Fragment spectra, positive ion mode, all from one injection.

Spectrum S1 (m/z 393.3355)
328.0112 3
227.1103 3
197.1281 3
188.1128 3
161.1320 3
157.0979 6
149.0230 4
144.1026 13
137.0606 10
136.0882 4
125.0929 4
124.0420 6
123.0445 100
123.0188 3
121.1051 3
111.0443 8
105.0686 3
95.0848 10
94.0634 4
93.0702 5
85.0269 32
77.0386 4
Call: Best ion formula, uncertain: C25H45O3+. (p = 0.55). Retention time: 7.1 min.
Peaks:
- m/z 93.0702 C7H9+
- m/z 95.0848 C7H11+
- m/z 111.0443 C6H7O2+
- m/z 123.0445 C7H7O2+

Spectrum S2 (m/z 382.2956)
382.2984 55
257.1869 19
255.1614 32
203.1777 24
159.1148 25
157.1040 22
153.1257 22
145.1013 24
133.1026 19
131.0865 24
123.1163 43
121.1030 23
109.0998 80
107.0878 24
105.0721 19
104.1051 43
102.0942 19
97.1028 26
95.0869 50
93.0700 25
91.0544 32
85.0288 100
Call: Small ions: 145.1013 C11H13+, 123.1163 C9H15+, 93.0700 C7H9+, 91.0544 C7H7+, 85.0288 C4H5O2+. Possible markers: 91.0544 (benzyl or tropylium). Retention time: 6.5 min.

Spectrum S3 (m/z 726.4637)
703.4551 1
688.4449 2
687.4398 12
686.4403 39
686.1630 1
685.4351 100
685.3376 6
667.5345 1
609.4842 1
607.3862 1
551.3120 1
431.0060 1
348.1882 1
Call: Candidate ion formulas, none certain: C35H68NO14+ (score 0.55, explains 72%). Retention time: 11.8 min.

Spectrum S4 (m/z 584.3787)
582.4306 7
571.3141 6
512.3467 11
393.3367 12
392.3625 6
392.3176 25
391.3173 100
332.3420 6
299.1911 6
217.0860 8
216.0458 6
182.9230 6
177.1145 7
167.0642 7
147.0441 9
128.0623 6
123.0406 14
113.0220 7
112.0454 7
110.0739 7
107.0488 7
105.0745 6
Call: Best ion formula, uncertain: C31H54NO9+. Another ion of the same compound would help confirm this. Retention time: 7.2 min.

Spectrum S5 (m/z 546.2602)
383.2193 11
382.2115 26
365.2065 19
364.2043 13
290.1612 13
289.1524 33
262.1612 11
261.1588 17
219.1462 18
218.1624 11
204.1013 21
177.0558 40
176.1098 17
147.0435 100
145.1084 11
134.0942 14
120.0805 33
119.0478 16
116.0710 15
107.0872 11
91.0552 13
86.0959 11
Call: Small ions: 120.0805 C8H10N+, 116.0710 C5H10NO2+, 86.0959 C5H12N+. Possible markers: 120.0805 (phenylalanine immonium). Retention time: 4.7 min.

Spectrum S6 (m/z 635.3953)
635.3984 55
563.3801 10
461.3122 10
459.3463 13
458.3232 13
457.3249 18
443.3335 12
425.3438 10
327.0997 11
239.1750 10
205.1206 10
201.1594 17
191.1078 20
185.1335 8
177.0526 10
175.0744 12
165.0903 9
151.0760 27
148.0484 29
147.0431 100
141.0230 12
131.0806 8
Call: Small ions: 151.0760 C9H11O2+, 131.0806 C5H11N2O2+. Retention time: 5.6 min.

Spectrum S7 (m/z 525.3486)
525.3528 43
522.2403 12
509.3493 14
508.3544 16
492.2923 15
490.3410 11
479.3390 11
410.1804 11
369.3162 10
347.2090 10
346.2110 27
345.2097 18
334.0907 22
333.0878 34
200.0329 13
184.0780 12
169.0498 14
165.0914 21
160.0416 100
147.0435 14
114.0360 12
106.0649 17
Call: Small ions: 106.0649 C7H8N+. Retention time: 5.4 min.

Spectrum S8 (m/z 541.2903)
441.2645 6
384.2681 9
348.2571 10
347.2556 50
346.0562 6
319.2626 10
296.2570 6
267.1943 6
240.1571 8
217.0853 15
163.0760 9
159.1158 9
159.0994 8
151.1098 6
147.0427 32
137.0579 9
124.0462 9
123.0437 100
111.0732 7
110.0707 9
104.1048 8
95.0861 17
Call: Small ions: 159.1158 C12H15+, 110.0707 C5H8N3+, 95.0861 C7H11+. Retention time: 6.1 min.

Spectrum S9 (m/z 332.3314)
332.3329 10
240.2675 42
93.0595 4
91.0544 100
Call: Tentatively Benzyl-dimethyl-tetradecylammonium, CCCCCCCCCCCCCC[N+](C)(C)Cc1ccccc1 or a related isomer (C23H42N, [M]+). Class: Benzene and substituted derivatives. (p = 0.63). Retention time: 10.4 min.
Peaks:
- m/z 91.0544 C7H7+
- m/z 240.2675 C16H34N+ loss of C7H8
- m/z 332.3329 C23H42N+ precursor
Chance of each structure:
- Benzyl-dimethyl-tetradecylammonium, CCCCCCCCCCCCCC[N+](C)(C)Cc1ccccc1 as [M]+ (0.63)
- N-benzylhexadecan-1-amine, CCCCCCCCCCCCCCCCNCc1ccccc1 as [M+H]+ (0.05)
- Piptamine(antibiotic), CCCCCCCCCCCCCCCN(C)Cc1ccccc1 as [M+H]+ (0.04)
- something else (0.28)

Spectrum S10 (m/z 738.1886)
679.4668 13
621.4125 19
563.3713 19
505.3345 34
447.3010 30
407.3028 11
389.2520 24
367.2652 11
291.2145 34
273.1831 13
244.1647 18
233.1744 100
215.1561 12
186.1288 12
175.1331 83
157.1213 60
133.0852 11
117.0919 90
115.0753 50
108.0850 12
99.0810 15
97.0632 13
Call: Small ions: 117.0919 C6H13O2+, 99.0810 C6H11O+. Retention time: 10.4 min.

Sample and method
Sample origin: Mus musculus
Mass spectrometer: maXis
Preparation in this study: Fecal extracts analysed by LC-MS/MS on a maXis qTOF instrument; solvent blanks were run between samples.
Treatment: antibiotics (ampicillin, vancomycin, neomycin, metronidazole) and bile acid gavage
Material: feces
Time: 24 hours
Method: maXis qTOF, LC-MS/MS
Project: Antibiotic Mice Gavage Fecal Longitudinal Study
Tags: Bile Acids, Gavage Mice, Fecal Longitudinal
